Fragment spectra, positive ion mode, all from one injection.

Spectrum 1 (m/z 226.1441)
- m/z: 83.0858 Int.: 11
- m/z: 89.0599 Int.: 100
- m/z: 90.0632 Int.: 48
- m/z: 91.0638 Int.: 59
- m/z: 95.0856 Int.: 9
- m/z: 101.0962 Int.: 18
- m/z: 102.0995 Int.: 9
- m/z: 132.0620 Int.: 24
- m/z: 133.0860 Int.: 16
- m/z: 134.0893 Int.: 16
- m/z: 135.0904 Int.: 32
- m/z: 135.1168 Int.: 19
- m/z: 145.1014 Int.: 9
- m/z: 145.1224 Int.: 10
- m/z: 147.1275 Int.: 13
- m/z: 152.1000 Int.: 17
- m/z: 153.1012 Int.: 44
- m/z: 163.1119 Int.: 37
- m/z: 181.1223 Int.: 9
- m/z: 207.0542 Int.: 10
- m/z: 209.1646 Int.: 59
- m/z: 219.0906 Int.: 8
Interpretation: Composition C12H20NO3+; not identified further. It comes off at 318 s.

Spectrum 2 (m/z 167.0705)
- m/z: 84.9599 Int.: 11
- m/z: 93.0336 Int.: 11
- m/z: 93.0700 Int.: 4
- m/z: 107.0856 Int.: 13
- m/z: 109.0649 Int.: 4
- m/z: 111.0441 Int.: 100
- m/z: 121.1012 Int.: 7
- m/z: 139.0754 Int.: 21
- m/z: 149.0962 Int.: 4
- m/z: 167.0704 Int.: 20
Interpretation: [M+H]+ of C9H10O3; a weak lead is 3-Ethoxy-4-hydroxybenzaldehyde, CCOc1cc(C=O)ccc1O or something close to it. (p = 0.63). It comes off at 328 s.
Chance of each structure for C9H10O3 [M+H]+: 3-Ethoxy-4-hydroxybenzaldehyde, CCOc1cc(C=O)ccc1O: 0.42; 3-phenyllactic acid, O=C(O)C(O)Cc1ccccc1: 0.09; something else: 0.49
Annotated peaks: 93.0336 C6H5O+ (C3H6O2 lost); 109.0649 C7H9O+ (C2H2O2 lost); 111.0441 C6H7O2+ (C3H4O lost); 139.0754 C8H11O2+ (CO lost); 167.0704 precursor

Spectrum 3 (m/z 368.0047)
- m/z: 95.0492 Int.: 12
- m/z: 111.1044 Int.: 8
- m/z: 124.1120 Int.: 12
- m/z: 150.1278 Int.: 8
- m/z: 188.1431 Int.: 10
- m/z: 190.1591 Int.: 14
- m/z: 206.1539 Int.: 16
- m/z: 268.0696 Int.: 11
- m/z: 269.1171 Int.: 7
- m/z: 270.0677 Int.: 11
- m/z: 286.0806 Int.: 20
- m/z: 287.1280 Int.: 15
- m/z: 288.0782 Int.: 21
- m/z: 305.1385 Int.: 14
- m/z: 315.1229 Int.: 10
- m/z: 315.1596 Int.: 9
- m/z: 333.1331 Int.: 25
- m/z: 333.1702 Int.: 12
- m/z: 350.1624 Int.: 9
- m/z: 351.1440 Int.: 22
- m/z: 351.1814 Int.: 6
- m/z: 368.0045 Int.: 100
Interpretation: By mass alone: 150.1278 C10H16N+, 124.1120 C8H14N+, 95.0492 C6H7O+. Formula: undetermined. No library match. It comes off at 311 s.

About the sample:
Source given for the study: environmental samples
MS platform: Q Exactive
Preparation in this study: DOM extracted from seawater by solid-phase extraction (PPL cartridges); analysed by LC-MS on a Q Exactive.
Method: Q Exactive LC-MS
Material: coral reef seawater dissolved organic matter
Extract: solid-phase extraction (PPL)
Setting: coral reef
Study: DOM - Curacao Coral Reef
Repository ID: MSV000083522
